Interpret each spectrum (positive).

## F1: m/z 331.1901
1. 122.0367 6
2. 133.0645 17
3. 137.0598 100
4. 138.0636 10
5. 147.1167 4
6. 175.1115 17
Likely dihydroguaiaretic acid, COc1cc(CC(C)C(C)Cc2ccc(O)c(OC)c2)ccc1O (C20H26O4, [M+H]+). Class: Dibenzylbutane lignans. Confidence 0.73. Retention 4.4 min.
Structure candidates for C20H26O4 [M+H]+, most likely first: 73% dihydroguaiaretic acid, COc1cc(CC(C)C(C)Cc2ccc(O)c(OC)c2)ccc1O | 27% something else
Fragment ions: 175.1115 = C12H15O+ (C8H12O3 lost) | 147.1167 = C11H15+ (C9H12O4 lost) | 137.0598 = C8H9O2+ (piece *Cc1ccc(O)c(OC)c1) | 133.0645 = C9H9O+ (C11H18O3 lost)

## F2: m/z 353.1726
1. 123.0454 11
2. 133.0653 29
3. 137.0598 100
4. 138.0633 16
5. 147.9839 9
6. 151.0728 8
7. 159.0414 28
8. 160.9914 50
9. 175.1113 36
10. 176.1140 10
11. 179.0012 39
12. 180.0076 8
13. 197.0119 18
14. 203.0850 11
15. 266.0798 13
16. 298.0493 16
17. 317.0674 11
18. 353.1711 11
[M+Na]+ of C20H26O4; a weak lead is dihydroguaiaretic acid, COc1cc(CC(C)C(C)Cc2ccc(O)c(OC)c2)ccc1O or something close to it. Confidence 0.51. Retention 4.3 min.
Structure candidates for C20H26O4 [M+Na]+, most likely first: 38% dihydroguaiaretic acid, COc1cc(CC(C)C(C)Cc2ccc(O)c(OC)c2)ccc1O | 4% COc1cc(C(c2ccc(O)c(OC)c2)C(C)C(C)C)ccc1O | 58% something else
Fragment ions: 353.1711 = C20H26NaO4+ precursor | 175.1113 = C12H15O+ (C8H11NaO3 lost) | 159.0414 = C8H8NaO2+ (C12H18O2 lost) | 151.0728 = C7H12NaO2+ | 137.0598 = C8H9O2+ | 133.0653 = C9H9O+

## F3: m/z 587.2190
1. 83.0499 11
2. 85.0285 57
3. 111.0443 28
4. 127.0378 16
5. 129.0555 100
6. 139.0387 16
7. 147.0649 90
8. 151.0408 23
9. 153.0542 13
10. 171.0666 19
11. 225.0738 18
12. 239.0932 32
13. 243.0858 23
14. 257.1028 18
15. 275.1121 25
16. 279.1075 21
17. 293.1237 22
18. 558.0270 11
Best ion formula, uncertain: C23H39O17+. Class: Organooxygen compounds. Confidence 0.65. Retention 3.7 min.
Fragment ions: 293.1237 = C12H21O8+ | 279.1075 = C11H19O8+ | 275.1121 = C12H19O7+ | 257.1028 = C12H17O6+ | 243.0858 = C11H15O6+ | 153.0542 = C8H9O3+ | 147.0649 = C6H11O4+ | 139.0387 = C7H7O3+ | 129.0555 = C6H9O3+ | 111.0443 = C6H7O2+ | 85.0285 = C4H5O2+ | 83.0499 = C5H7O+

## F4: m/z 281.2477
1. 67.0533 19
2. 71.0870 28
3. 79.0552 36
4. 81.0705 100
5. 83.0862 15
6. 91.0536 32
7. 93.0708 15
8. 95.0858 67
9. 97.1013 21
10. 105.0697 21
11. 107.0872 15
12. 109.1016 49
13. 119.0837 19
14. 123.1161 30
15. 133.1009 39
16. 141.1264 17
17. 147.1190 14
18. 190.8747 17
Tentatively the lipid FA 18:1;O (C18H34O3, [M+H-H2O]+). Confidence 0.56. Retention 5.7 min.
Fragment ions: 133.1009 = C10H13+ (C8H20O2 lost) | 123.1161 = C9H15+ (C9H18O2 lost) | 109.1016 = C8H13+ (C10H20O2 lost) | 105.0697 = C8H9+ (C10H24O2 lost) | 97.1013 = C7H13+ (C11H20O2 lost) | 95.0858 = C7H11+ (C11H22O2 lost) | 93.0708 = C7H9+ (C11H24O2 lost) | 91.0536 = C7H7+ (C11H26O2 lost) | 83.0862 = C6H11+ (C12H22O2 lost) | 81.0705 = C6H9+ | 79.0552 = C6H7+ | 67.0533 = C5H7+

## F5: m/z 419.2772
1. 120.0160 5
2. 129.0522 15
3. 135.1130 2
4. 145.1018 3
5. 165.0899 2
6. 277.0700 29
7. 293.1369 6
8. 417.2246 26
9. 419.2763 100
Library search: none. No confident formula. By mass alone: 145.1018 C11H13+, 135.1130 C5H15N2O2+. Retention 5.5 min.

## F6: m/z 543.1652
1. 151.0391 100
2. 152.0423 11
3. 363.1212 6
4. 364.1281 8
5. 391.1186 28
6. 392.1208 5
Best ion formula, uncertain: C31H27O9+. Confidence 0.53. Retention 4.0 min.
Fragment ions: 391.1186 = C23H19O6+ (C8H8O3 lost) | 151.0391 = C8H7O3+

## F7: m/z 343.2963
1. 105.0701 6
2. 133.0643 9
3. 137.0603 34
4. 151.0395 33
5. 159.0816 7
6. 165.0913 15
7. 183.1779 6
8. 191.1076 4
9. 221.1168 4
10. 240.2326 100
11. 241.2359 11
The ion is C19H39N2O3+. Class: Carboxylic acids and derivatives. This scan alone may not settle the call. Confidence 0.95. Retention 3.6 min.
Fragment ions: 240.2326 = C15H30NO+ (C4H9NO2 lost) | 165.0913 = C10H13O2+ (C9H26N2O lost) | 159.0816 = C11H11O+ (C8H28N2O2 lost) | 137.0603 = C8H9O2+ | 133.0643 = C9H9O+ | 105.0701 = C8H9+

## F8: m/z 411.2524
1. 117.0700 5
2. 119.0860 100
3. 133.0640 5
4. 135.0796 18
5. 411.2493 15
Best ion formula, uncertain: C24H36NaO4+. This scan alone may not settle the call. Confidence 0.71. Retention 4.1 min.
Fragment ions: 411.2493 = C24H36NaO4+ precursor | 133.0640 = C9H9O+ | 119.0860 = C9H11+ | 117.0700 = C9H9+

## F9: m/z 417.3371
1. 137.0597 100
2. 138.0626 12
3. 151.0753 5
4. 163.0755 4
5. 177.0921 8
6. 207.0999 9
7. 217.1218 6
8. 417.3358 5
Best ion formula, uncertain: C27H45O3+. Confidence 0.88. Retention 5.6 min.
Fragment ions: 417.3358 = C27H45O3+ precursor | 217.1218 = C14H17O2+ | 177.0921 = C11H13O2+ | 163.0755 = C10H11O2+ | 151.0753 = C9H11O2+ | 137.0597 = C8H9O2+

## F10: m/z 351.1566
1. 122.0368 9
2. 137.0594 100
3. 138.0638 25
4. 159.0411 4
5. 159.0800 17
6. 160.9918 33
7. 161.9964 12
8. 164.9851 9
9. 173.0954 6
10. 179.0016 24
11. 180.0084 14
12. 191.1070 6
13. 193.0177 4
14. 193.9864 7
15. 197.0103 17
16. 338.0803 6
Likely formula C20H24O4 ([M+Na]+, ion C20H24NaO4+). Retention 4.2 min.

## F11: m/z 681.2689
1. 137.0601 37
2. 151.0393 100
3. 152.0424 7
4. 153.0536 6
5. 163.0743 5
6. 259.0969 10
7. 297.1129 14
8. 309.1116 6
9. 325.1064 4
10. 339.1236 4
[M+H]+ of C40H40O10; best candidate, uncertain: Ramonanin B, (rel)-, C=C1C(c2ccc(O)c(OC)c2)OC(c2ccc(O)c(OC)c2)C12CCC1=C(C2)C(c2ccc(O)c(OC)c2)OC1c1ccc(O)c(OC)c1. Confidence 0.68. Retention 3.6 min.
Structure candidates for C40H40O10 [M+H]+, most likely first: 68% Ramonanin B, (rel)-, C=C1C(c2ccc(O)c(OC)c2)OC(c2ccc(O)c(OC)c2)C12CCC1=C(C2)C(c2ccc(O)c(OC)c2)OC1c1ccc(O)c(OC)c1 | 32% something else
Fragment ions: 339.1236 = C20H19O5+ | 309.1116 = C19H17O4+ | 297.1129 = C18H17O4+ | 259.0969 = C15H15O4+ | 151.0393 = C8H7O3+ | 137.0601 = C8H9O2+

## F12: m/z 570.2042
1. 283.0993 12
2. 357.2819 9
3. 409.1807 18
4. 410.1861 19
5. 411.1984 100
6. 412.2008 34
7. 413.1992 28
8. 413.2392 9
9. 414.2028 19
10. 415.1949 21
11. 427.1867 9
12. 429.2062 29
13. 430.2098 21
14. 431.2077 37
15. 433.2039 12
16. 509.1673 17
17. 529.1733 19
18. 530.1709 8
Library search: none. Formula candidates: C30H31F3N3O3S+, score 0.59. Top candidate: [M+H]+ of C30H30F3N3O3S. Under C30H31F3N3O3S+: peaks explained: 530.1709 C27H27F3N3O3S+, 410.1861 C26H24N3O2+. Retention 4.7 min.

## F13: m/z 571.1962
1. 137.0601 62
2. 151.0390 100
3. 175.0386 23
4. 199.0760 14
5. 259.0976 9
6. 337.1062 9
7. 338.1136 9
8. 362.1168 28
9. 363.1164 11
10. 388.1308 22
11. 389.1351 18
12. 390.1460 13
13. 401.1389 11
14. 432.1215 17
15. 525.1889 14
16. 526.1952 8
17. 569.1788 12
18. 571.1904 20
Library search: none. Formula candidates: C28H32ClN4O7+, score 0.10. By mass alone: 137.0601 C8H9O2+. Retention 3.8 min.

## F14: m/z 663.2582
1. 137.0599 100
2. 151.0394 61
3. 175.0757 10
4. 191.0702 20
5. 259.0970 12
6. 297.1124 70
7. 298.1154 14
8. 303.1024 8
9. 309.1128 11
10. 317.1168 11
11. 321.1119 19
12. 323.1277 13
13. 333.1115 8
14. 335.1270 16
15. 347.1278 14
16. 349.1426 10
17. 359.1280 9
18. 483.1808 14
Best ion formula, uncertain: C40H39O9+. Confidence 0.59. Retention 3.6 min.
Fragment ions: 483.1808 = C30H27O6+ (C10H12O3 lost) | 359.1280 = C23H19O4+ | 347.1278 = C22H19O4+ | 333.1115 = C21H17O4+ | 323.1277 = C20H19O4+ | 321.1119 = C20H17O4+ | 317.1168 = C21H17O3+ | 309.1128 = C19H17O4+ | 303.1024 = C20H15O3+ | 297.1124 = C18H17O4+ | 259.0970 = C15H15O4+ | 191.0702 = C11H11O3+ | 175.0757 = C11H11O2+ | 151.0394 = C8H7O3+ | 137.0599 = C8H9O2+

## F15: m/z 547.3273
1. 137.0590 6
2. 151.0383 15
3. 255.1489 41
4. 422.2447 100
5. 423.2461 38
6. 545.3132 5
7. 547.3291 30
Likely formula C32H42N4O4 ([M+H]+, ion C32H43N4O4+). Class: Tetrapyrroles and derivatives. Confidence 0.78. Retention 3.5 min.
Fragment ions: 547.3291 = C32H43N4O4+ precursor | 422.2447 = C25H32N3O3+ (C7H11NO lost) | 255.1489 = C16H19N2O+ | 151.0383 = C8H7O3+ | 137.0590 = C8H9O2+

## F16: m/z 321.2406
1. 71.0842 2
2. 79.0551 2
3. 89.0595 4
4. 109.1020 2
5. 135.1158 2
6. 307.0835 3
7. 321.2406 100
Best ion formula, uncertain: C18H34NaO3+. This scan alone may not settle the call. Confidence 0.89. Retention 5.8 min.
Fragment ions: 321.2406 = C18H34NaO3+ precursor | 109.1020 = C8H13+ | 79.0551 = C6H7+

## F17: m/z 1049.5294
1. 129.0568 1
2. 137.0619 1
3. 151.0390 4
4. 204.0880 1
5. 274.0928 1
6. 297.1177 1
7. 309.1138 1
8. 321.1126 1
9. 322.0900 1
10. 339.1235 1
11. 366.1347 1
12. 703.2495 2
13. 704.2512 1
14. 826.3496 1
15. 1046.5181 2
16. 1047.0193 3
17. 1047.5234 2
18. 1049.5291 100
The ion is C52H82NaO20+. Another ion of the same compound would help confirm this. Retention 3.7 min.

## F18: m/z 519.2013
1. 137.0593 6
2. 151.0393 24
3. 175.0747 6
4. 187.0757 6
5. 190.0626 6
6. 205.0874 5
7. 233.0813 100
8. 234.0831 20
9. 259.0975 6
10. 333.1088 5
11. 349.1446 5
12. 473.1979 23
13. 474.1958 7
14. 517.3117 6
Best ion formula, uncertain: C30H31O8+. Confidence 0.89. Retention 3.7 min.
Fragment ions: 473.1979 = C29H29O6+ (CH2O2 lost) | 349.1446 = C22H21O4+ (C8H10O4 lost) | 259.0975 = C15H15O4+ | 233.0813 = C13H13O4+ | 187.0757 = C12H11O2+ | 175.0747 = C11H11O2+ | 151.0393 = C8H7O3+ | 137.0593 = C8H9O2+

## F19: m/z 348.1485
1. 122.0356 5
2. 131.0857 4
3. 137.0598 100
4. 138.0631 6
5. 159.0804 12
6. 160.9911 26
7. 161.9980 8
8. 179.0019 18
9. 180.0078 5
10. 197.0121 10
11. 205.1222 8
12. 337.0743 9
Likely calcium adduct ion: CaC17H26NO4+. Confidence 0.52. Retention 4.2 min.

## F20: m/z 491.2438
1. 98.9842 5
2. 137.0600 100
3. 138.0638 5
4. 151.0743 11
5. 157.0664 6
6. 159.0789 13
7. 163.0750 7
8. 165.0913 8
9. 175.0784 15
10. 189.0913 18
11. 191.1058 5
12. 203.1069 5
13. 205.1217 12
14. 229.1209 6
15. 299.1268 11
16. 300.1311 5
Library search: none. No confident formula. By mass alone: 165.0913 C10H13O2+, 137.0600 C8H9O2+. Retention 5.2 min.

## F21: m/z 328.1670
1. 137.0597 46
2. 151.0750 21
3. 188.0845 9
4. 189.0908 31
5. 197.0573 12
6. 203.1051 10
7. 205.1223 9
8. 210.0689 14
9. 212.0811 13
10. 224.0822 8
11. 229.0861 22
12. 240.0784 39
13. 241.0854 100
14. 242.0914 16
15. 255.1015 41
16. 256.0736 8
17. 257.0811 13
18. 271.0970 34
Likely calcium adduct ion: CaC14H28N2O4+. Confidence 0.60. Retention 4.2 min.

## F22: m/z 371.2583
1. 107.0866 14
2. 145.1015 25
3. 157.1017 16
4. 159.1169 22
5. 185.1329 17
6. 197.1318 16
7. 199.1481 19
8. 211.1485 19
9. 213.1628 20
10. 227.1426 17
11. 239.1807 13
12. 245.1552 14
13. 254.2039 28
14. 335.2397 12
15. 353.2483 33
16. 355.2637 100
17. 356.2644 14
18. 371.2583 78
Likely formula C24H38O5 ([M+H-2H2O]+, ion C24H35O3+). Class: Steroids and steroid derivatives. Confidence 0.90. Retention 3.5 min.
Fragment ions: 371.2583 = C24H35O3+ precursor | 353.2483 = C24H33O2+ (H2O lost) | 254.2039 = C19H26+• | 239.1807 = C18H23+ (C6H12O3 lost) | 227.1426 = C16H19O+ (C8H16O2 lost) | 211.1485 = C16H19+ (C8H16O3 lost) | 199.1481 = C15H19+ (C9H16O3 lost) | 197.1318 = C15H17+ (C9H18O3 lost) | 185.1329 = C14H17+ (C10H18O3 lost) | 159.1169 = C12H15+ | 157.1017 = C12H13+ | 145.1015 = C11H13+ | 107.0866 = C8H11+

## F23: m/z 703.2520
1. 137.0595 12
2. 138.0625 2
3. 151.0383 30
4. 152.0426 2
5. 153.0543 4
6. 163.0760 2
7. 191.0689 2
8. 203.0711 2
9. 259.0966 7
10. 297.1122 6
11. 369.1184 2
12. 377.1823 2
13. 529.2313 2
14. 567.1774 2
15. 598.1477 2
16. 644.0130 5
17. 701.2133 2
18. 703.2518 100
Best ion formula, uncertain: C40H40NaO10+. Confidence 0.69. Retention 3.8 min.
Fragment ions: 703.2518 = C40H40NaO10+ precursor | 567.1774 = C35H28NaO6+ (C5H12O4 lost) | 377.1823 = C17H29O9+ | 369.1184 = C17H21O9+ | 297.1122 = C18H17O4+ | 259.0966 = C15H15O4+ | 203.0711 = C12H11O3+ | 191.0689 = C9H12NaO3+ | 163.0760 = C10H11O2+ | 153.0543 = C8H9O3+ | 151.0383 = C8H7O3+ | 137.0595 = C8H9O2+

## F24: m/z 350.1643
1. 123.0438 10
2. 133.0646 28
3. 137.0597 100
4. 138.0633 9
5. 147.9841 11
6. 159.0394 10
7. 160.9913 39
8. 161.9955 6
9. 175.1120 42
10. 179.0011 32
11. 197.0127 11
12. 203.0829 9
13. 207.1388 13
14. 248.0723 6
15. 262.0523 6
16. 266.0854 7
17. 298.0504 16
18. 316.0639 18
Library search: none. No confident formula. By mass alone: 133.0646 C9H9O+, 123.0438 C7H7O2+. Retention 4.3 min.

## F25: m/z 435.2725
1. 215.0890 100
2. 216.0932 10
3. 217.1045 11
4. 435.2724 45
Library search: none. Formula candidates: C23H40NaO6+, score 0.12. Retention 4.8 min.
